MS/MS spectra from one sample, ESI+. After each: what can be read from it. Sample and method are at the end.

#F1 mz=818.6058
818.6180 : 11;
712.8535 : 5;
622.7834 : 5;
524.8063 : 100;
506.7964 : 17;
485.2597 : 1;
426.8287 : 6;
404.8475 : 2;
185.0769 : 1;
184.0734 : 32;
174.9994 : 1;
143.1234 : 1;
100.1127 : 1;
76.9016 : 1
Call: Ion formula probably C48H85NO7P+. The call may need more than this one scan. Some main peaks are unassigned, so the spectrum may be mixed. tR 21.5 min.

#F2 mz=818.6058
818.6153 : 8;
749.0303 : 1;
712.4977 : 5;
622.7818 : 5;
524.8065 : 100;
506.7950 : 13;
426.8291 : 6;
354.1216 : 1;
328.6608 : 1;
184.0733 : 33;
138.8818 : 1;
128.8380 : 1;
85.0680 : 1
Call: Ion formula probably C48H85NO7P+. The call may need more than this one scan. Some main peaks are unassigned, so the spectrum may be mixed. tR 21.6 min.

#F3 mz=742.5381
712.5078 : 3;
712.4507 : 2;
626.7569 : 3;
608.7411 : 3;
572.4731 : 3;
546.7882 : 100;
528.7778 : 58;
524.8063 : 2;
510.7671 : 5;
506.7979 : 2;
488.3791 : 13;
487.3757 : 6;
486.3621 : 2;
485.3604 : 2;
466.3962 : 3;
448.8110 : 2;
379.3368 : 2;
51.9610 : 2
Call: Ion formula probably C41H77NO8P+. The call may need more than this one scan. tR 21.6 min.

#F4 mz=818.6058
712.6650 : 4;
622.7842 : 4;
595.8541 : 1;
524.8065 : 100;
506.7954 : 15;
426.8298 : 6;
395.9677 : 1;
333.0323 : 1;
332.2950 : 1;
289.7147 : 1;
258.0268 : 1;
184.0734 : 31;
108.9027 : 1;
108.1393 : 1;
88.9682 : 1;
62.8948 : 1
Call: Ion formula probably C48H85NO7P+. The call may need more than this one scan. Some main peaks are unassigned, so the spectrum may be mixed. tR 21.6 min.

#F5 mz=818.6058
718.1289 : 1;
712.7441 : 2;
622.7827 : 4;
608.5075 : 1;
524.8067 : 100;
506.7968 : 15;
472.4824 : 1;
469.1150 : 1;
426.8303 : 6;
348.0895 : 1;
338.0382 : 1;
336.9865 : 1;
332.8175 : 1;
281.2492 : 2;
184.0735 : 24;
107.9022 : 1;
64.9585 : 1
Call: Ion formula probably C48H85NO7P+. The call may need more than this one scan. Some main peaks are unassigned, so the spectrum may be mixed. tR 21.7 min.

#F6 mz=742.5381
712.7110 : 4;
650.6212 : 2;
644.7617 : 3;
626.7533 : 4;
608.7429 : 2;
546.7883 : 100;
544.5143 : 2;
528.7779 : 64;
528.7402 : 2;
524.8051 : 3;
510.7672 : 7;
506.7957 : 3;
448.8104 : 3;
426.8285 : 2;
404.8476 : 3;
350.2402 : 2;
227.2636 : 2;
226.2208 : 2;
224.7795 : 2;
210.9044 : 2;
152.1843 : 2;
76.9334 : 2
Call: Ion formula probably C41H77NO8P+. The call may need more than this one scan. Some main peaks are unassigned, so the spectrum may be mixed. tR 21.7 min.

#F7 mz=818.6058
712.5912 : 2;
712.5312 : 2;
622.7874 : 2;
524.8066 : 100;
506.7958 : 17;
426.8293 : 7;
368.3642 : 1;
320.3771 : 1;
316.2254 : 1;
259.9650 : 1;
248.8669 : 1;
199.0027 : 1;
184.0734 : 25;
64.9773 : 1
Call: Ion formula probably C48H85NO7P+. The call may need more than this one scan. Some main peaks are unassigned, so the spectrum may be mixed. tR 21.7 min.

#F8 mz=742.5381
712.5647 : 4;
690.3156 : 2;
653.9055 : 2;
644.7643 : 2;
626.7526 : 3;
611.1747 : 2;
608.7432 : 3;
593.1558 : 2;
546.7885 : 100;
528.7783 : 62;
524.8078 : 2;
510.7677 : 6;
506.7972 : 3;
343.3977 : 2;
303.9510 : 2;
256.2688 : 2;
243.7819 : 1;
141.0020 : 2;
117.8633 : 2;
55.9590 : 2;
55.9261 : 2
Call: Ion formula probably C41H77NO8P+. The call may need more than this one scan. Some main peaks are unassigned, so the spectrum may be mixed. tR 21.7 min.

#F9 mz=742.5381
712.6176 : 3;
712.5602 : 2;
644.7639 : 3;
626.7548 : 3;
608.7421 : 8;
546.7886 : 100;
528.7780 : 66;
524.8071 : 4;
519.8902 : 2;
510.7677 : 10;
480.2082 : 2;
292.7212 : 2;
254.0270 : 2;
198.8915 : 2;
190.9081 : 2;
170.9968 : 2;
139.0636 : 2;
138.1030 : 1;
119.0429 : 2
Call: Ion formula probably C41H77NO8P+. The call may need more than this one scan. Some main peaks are unassigned, so the spectrum may be mixed. tR 21.8 min.

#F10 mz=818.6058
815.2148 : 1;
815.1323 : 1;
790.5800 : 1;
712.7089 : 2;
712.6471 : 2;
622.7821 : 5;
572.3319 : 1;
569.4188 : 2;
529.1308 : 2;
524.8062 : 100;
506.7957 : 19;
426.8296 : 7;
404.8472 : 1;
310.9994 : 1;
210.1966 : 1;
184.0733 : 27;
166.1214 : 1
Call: Ion formula probably C48H85NO7P+. The call may need more than this one scan. Some main peaks are unassigned, so the spectrum may be mixed. tR 21.8 min.

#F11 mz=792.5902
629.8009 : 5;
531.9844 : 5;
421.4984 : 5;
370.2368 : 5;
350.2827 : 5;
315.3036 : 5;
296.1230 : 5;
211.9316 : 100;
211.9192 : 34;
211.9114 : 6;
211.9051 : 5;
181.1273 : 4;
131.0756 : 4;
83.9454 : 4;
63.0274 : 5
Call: Ion formula probably C46H83NO7P+. Some main peaks are unassigned, so the spectrum may be mixed. tR 21.8 min.

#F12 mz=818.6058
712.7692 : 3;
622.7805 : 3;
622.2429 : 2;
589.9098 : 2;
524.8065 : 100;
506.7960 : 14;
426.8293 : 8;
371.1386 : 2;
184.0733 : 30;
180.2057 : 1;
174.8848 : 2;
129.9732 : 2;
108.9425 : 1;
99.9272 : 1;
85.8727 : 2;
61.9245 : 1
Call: Ion formula probably C48H85NO7P+. A better scan would help confirm this. Some main peaks are unassigned, so the spectrum may be mixed. tR 21.9 min.

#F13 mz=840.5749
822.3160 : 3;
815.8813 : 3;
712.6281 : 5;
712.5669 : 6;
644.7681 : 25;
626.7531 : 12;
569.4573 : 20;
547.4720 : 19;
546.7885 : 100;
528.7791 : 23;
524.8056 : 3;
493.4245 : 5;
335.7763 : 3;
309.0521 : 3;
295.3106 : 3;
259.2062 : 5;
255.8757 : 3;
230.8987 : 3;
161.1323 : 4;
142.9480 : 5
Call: Ion formula probably C46H83NO10P+. A better scan would help confirm this. Some main peaks are unassigned, so the spectrum may be mixed. tR 21.9 min.

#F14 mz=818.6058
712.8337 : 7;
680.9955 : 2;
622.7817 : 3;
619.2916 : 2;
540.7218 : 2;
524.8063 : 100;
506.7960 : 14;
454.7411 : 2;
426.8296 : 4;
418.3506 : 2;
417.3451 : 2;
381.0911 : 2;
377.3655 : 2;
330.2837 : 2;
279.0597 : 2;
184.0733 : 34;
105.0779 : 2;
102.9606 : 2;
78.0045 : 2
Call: Ion formula probably C48H85NO7P+. A better scan would help confirm this. Some main peaks are unassigned, so the spectrum may be mixed. tR 21.9 min.

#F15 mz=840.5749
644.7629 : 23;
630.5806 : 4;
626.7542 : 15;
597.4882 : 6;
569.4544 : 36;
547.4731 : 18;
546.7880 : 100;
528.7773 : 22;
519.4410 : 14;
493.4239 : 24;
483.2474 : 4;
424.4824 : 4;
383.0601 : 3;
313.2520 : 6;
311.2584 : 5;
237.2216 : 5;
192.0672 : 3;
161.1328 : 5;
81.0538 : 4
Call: Ion formula probably C46H83NO10P+. A better scan would help confirm this. Some main peaks are unassigned, so the spectrum may be mixed. tR 22.0 min.

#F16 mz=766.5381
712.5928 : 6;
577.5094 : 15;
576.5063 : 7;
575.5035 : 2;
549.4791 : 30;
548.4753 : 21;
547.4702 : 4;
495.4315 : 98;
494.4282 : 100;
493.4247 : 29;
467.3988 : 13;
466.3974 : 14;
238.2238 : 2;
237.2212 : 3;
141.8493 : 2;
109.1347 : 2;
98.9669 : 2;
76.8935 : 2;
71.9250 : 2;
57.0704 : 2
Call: Ion formula probably C43H77NO8P+. tR 22.0 min.

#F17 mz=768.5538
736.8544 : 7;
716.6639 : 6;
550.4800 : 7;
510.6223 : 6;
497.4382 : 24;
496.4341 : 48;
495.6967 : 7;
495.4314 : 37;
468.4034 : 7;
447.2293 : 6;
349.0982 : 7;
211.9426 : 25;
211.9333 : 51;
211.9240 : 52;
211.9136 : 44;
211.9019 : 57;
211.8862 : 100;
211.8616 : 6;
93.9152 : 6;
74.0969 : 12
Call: Ion formula probably C43H79NO8P+. Some main peaks are unassigned, so the spectrum may be mixed. tR 22.0 min.

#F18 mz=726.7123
725.1463 : 7;
719.6780 : 6;
712.9316 : 4;
680.7216 : 7;
395.3305 : 7 = C28H43O+;
377.3202 : 100 = C28H41+;
327.8452 : 5;
229.2204 : 4;
136.1019 : 4
Call: Tentatively CCCCCCCCCCCCCCCCCCCCCC(=O)OC1CCC2(C)C(=CCC3C2CCC2(C)C(C(C)CCCC(C)C)CCC32)C1 or a related isomer (C49H88O2, [M+NH4]+). tR 22.0 min.
Ranked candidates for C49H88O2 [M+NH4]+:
  8% CCCCCCCCCCCCCCCCCCCCCC(=O)OC1CCC2(C)C(=CCC3C2CCC2(C)C(C(C)CCCC(C)C)CCC32)C1
  3% CCCCCCCCC=CCCCCCCCCCCCC(=O)OC1CCC2(C)C(CCC3C2CCC2(C)C(C(C)CCCC(C)C)CCC32)C1
  89% something else

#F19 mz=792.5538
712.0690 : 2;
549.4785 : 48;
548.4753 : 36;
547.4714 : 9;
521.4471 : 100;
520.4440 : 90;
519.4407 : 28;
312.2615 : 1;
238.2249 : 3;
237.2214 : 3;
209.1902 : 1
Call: Ion formula probably C45H79NO8P+. tR 22.0 min.

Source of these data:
Species: Saccharomyces cerevisiae
Mass spectrometer: Q Exactive
Run details: method: LC-MS PRM, Q Exactive HF, C18 reverse phase; material: yeast lipid extract spiked with target lipid standards
Project: MetaboLights MTBLS1376 - GNPS LipidCreator workbench to probe the lipidomic landscape - Targeted lipidomics analysis of S. cerevisiae to determine true and false identification
Keywords: GNPS Metabolomics MetaboLights
